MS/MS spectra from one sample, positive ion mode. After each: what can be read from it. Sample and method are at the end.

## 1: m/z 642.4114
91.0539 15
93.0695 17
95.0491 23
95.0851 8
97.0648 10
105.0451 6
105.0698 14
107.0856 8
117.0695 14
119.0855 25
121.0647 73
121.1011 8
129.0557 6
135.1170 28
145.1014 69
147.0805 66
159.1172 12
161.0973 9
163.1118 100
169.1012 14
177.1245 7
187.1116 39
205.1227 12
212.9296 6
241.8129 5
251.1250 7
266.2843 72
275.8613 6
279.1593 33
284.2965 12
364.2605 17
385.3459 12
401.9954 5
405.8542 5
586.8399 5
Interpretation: By mass alone: 169.1012 C13H13+, 159.1172 C12H15+, 145.1014 C11H13+, 135.1170 C10H15+, 121.1011 C9H13+, 119.0855 C9H11+, 117.0695 C9H9+, 107.0856 C8H11+, 105.0698 C8H9+, 95.0851 C7H11+, 93.0695 C7H9+, 91.0539 C7H7+. It comes off at 1607 s.

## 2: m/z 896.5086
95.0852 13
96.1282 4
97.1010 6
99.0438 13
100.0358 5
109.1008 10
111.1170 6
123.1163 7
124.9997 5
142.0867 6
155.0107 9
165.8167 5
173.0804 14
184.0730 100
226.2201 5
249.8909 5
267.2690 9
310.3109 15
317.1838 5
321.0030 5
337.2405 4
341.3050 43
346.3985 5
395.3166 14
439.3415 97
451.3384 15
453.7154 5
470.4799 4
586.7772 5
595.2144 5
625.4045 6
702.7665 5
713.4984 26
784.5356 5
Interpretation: By mass alone: 142.0867 C7H12NO2+, 123.1163 C9H15+, 111.1170 C8H15+, 109.1008 C8H13+, 97.1010 C7H13+, 95.0852 C7H11+. It comes off at 1660 s.

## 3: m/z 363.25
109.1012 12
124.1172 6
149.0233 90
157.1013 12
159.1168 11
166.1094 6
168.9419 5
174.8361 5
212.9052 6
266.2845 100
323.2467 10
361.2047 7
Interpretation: By mass alone: 159.1168 C12H15+, 157.1013 C12H13+, 109.1012 C8H13+. It comes off at 1580 s.

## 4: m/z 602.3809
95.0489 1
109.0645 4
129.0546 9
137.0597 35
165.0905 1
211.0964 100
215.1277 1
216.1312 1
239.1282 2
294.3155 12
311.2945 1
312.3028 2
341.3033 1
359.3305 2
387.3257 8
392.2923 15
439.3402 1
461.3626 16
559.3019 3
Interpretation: Unassigned. It comes off at 1515 s.

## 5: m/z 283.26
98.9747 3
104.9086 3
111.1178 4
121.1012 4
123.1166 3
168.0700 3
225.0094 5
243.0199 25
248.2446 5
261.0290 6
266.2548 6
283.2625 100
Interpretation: Not annotated. It comes off at 1589 s.

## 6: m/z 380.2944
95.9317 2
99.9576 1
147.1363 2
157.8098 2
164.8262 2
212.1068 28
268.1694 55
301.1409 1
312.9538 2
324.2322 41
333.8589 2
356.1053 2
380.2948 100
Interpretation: No annotation. It comes off at 1625 s.

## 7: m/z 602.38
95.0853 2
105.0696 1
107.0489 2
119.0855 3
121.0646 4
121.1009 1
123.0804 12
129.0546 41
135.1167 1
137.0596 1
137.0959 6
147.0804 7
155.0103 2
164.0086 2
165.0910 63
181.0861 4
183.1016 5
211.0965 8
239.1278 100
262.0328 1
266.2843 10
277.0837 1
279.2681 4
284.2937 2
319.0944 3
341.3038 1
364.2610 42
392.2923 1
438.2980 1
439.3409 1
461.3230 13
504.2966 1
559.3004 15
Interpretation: Not annotated. It comes off at 1431 s.

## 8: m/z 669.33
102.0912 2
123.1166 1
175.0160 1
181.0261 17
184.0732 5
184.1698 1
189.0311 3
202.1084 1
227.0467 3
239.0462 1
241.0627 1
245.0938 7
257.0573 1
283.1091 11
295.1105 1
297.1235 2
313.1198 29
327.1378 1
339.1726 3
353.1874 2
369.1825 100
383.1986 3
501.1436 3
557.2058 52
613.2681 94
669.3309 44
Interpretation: Not annotated. It comes off at 1408 s.

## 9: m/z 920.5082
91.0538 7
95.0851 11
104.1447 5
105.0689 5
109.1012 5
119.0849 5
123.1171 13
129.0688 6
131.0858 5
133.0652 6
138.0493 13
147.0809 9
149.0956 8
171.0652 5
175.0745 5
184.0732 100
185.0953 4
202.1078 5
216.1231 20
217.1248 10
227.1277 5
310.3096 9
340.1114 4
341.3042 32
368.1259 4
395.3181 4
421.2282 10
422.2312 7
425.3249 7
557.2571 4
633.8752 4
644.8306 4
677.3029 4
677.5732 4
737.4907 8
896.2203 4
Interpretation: By mass alone: 131.0858 C10H11+, 123.1171 C9H15+, 95.0851 C7H11+, 91.0538 C7H7+. It comes off at 1508 s.

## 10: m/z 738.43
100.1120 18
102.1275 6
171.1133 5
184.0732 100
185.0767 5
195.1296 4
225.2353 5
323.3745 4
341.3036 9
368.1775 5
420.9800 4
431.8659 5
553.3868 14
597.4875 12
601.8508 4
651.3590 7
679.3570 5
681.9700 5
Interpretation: By mass alone: 102.1275 C6H16N+, 100.1120 C6H14N+. It comes off at 1378 s.

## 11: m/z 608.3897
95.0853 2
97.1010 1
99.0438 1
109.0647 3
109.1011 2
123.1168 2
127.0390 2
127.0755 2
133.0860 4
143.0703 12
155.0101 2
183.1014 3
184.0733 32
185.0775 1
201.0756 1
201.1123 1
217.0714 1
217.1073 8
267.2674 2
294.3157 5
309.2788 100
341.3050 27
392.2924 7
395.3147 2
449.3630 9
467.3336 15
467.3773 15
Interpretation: By mass alone: 143.0703 C7H11O3+. It comes off at 1504 s.

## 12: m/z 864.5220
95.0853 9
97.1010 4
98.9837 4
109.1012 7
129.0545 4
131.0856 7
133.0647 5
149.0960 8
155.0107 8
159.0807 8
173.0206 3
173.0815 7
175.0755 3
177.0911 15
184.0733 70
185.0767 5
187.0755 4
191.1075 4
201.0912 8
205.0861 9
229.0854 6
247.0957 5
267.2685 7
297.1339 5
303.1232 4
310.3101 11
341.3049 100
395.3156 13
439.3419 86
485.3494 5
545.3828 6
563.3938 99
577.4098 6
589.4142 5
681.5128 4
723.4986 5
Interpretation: By mass alone: 131.0856 C10H11+, 109.1012 C8H13+, 95.0853 C7H11+. It comes off at 1583 s.

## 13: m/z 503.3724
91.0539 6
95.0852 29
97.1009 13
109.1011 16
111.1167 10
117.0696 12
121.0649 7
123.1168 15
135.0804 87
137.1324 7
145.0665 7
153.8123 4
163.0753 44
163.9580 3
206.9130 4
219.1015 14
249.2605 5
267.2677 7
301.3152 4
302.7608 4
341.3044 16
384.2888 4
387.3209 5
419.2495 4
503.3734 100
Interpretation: By mass alone: 137.1324 C10H17+, 123.1168 C9H15+, 121.0649 C8H9O+, 117.0696 C9H9+, 111.1167 C8H15+, 109.1011 C8H13+, 97.1009 C7H13+, 95.0852 C7H11+, 91.0539 C7H7+. It comes off at 1469 s.

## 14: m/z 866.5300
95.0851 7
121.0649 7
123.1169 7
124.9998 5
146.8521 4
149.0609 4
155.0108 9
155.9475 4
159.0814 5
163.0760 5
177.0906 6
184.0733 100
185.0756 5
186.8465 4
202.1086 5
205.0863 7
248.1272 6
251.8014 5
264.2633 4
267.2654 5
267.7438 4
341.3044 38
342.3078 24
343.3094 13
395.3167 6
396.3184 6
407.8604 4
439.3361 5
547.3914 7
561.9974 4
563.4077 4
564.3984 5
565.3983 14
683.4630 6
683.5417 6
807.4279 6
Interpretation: By mass alone: 123.1169 C9H15+, 121.0649 C8H9O+, 95.0851 C7H11+. It comes off at 1695 s.

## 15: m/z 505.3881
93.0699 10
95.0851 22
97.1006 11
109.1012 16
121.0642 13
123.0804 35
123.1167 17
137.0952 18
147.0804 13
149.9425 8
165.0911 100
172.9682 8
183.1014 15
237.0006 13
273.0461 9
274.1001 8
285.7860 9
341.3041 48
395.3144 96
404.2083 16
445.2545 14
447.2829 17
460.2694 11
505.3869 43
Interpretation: By mass alone: 123.1167 C9H15+, 109.1012 C8H13+, 97.1006 C7H13+, 95.0851 C7H11+, 93.0699 C7H9+. It comes off at 1599 s.

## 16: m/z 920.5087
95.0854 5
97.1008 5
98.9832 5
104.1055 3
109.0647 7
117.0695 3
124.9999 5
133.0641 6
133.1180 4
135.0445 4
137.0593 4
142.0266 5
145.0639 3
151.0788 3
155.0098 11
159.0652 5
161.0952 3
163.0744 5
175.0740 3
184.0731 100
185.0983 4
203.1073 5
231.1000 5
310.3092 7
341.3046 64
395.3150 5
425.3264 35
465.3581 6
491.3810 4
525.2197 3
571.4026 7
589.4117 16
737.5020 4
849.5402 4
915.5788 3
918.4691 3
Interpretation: By mass alone: 97.1008 C7H13+, 95.0854 C7H11+. It comes off at 1442 s.

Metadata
Source: Papio anubis
MS platform: LTQ Orbitrap Velos (Thermo Scientific)
Material: fetal cardiac tissue
Dataset: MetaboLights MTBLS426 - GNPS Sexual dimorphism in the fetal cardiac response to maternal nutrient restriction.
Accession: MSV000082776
